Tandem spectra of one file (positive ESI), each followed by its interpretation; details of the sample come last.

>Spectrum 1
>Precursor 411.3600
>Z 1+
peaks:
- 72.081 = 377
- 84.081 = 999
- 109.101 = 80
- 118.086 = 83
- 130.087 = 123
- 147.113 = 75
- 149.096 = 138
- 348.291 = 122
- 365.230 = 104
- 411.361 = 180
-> Assigned ions: 149.096 C10H13O+, 84.081 C5H10N+, 72.081 C4H10N+. A weak lead: FA 18:1 amide of lysine, C24H46N2O3, [M+H]+. Confidence 0.61. Elutes at 310 s.

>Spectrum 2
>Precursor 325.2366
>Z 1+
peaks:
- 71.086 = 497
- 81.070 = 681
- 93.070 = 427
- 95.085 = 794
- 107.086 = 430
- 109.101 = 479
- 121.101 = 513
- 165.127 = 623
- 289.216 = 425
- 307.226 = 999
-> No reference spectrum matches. Formula: undetermined. Mass differences fit H2O to 307.226, 2 H2O to 289.216. Small ions: 121.101 C9H13+, 109.101 C8H13+, 95.085 C7H11+, 81.070 C6H9+, 71.086 C5H11+. Elutes at 310 s.

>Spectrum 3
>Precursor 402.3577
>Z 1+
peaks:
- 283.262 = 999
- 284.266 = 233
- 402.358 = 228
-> Likely 2-hexadecanoyloxyethyl-bis(2-hydroxyethyl)-methylazanium, CCCCCCCCCCCCCCCC(=O)OCC[N+](C)(CCO)CCO or a close isomer (C23H48NO4, [M]+). Confidence 0.70. Elutes at 314 s.
Chance of each structure: 0.70 2-hexadecanoyloxyethyl-bis(2-hydroxyethyl)-methylazanium, CCCCCCCCCCCCCCCC(=O)OCC[N+](C)(CCO)CCO as [M]+ | 0.03 2-[2-[2-(methylamino)ethoxy]ethoxy]ethyl hexadecanoate, CCCCCCCCCCCCCCCC(=O)OCCOCCOCCNC as [M+H]+ | 0.27 something else

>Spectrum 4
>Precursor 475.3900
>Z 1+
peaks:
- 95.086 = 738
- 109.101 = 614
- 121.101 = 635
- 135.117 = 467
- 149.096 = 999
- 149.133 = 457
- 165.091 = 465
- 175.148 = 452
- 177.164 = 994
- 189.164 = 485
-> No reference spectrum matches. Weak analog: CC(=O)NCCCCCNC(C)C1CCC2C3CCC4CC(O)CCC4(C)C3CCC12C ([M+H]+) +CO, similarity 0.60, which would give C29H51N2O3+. Formula candidates: C29H51N2O3+, score 0.45. Small ions: 149.133 C11H17+, 135.117 C10H15+, 121.101 C9H13+, 109.101 C8H13+, 95.086 C7H11+. Elutes at 315 s.

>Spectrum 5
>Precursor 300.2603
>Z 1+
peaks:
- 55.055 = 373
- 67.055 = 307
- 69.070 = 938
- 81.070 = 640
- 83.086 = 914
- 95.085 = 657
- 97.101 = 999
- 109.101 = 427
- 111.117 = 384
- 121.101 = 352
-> Ion formula C18H35O3+; adduct and structure open. The selected precursor is its M+1 isotope peak. Confidence 0.98. Elutes at 318 s.

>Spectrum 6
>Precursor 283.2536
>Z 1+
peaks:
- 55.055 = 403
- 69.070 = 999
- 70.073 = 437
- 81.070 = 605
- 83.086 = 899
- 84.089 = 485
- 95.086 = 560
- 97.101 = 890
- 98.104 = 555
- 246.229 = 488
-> Tentative composition C18H33O2+. The selected precursor is its M+2 isotope peak. Confidence 0.61. Elutes at 319 s.

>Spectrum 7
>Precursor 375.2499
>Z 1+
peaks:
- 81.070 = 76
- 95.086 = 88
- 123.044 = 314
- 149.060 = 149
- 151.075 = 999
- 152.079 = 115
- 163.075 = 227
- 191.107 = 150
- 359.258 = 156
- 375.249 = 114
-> Likely formula C23H34O4 ([M+H]+, ion C23H35O4+). Confidence 0.76. Elutes at 320 s.
Chance of each structure for C23H34O4 [M+H]+: 0.10 CC(=CCCC1(C)CCc2cc(O)c(C)c(C)c2O1)CCCC(C)C(=O)O | 0.90 something else

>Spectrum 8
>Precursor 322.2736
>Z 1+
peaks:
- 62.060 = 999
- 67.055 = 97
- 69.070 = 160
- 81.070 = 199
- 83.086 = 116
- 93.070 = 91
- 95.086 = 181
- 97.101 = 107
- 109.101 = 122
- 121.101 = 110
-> A weak lead: NAE 18:3, C20H35NO2, [M+H]+. Confidence 0.96. Elutes at 321 s.

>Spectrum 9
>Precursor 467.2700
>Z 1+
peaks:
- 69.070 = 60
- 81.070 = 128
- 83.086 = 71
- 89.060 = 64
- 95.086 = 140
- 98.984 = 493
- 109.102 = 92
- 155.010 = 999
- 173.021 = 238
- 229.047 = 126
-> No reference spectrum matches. Formula: undetermined. Small ions: 109.102 C8H13+, 95.086 C7H11+, 89.060 C4H9O2+, 83.086 C6H11+, 81.070 C6H9+. Elutes at 322 s.

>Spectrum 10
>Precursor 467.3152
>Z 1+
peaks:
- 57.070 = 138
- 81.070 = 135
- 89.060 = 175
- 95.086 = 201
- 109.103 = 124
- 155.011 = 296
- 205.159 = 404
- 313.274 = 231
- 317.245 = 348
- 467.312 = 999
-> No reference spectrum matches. Formula: undetermined. Small ions: 109.103 C8H13+, 95.086 C7H11+, 89.060 C4H9O2+, 81.070 C6H9+, 57.070 C4H9+. Commonly read as 89.060 (polyethylene glycol unit), though other structures fit. Elutes at 328 s.

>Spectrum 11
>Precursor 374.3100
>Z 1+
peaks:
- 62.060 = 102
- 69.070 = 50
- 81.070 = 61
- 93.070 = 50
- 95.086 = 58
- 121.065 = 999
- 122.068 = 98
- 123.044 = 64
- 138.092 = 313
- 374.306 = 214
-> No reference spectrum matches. Formula: undetermined. Small ions: 95.086 C7H11+, 81.070 C6H9+, 69.070 C5H9+, 62.060 C2H8NO+. Elutes at 335 s.

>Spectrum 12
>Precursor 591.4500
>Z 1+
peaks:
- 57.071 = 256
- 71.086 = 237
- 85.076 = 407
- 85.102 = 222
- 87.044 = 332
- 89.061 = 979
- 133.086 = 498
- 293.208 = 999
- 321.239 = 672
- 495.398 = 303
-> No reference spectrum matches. Formula: undetermined. Small ions: 89.061 C4H9O2+, 87.044 C4H7O2+, 85.076 C4H9N2+, 71.086 C5H11+, 57.071 C4H9+. Commonly read as 89.061 (polyethylene glycol unit), though other structures fit. Elutes at 348 s.

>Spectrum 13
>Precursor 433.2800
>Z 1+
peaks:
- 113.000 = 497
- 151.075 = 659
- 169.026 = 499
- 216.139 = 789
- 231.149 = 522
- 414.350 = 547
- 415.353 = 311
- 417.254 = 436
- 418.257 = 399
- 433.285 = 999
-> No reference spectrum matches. Formula: undetermined. Elutes at 352 s.

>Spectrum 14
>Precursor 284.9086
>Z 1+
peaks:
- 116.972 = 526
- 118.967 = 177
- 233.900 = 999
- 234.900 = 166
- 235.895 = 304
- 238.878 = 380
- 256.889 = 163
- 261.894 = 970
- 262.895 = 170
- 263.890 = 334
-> Reads as inorganic or metal-containing ion. Confidence 0.80. Elutes at 384 s.

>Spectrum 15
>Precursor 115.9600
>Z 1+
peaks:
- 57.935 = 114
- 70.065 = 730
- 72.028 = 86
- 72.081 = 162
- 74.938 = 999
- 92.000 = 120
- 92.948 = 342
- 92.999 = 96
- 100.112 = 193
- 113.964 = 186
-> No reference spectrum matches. Formula: undetermined. Elutes at 466 s.

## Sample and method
Sample origin: Mus musculus
Acquired on: Q Exactive
Study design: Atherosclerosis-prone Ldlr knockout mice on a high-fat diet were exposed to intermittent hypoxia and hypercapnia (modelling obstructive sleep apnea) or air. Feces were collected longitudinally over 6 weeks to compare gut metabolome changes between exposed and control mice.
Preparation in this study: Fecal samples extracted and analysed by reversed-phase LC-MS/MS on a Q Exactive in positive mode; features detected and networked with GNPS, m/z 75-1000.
Material: feces
Treatment: air (control)
Medium: high-fat diet
Health: healthy
Time: age 10 weeks
Method: RPLC positive mode Q Exactive
Genotype: Ldlr knockout
Title: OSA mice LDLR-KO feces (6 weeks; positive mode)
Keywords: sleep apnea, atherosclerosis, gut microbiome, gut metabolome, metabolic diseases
